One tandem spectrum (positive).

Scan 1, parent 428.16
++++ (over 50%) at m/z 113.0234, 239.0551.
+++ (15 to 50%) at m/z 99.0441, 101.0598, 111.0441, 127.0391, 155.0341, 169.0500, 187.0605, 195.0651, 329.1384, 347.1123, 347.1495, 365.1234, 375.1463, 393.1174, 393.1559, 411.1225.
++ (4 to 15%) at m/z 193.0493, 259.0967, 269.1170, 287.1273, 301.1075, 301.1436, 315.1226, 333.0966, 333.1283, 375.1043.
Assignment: Reads as metal adduct ion. This scan alone may not settle the call. (p = 0.73). tR 4.2 min.

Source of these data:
Source given for the study: environmental samples
Acquired on: Q Exactive
Extract: solid-phase extraction (PPL)
Material: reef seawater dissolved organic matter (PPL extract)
Setting: coral reef, Moorea
Title: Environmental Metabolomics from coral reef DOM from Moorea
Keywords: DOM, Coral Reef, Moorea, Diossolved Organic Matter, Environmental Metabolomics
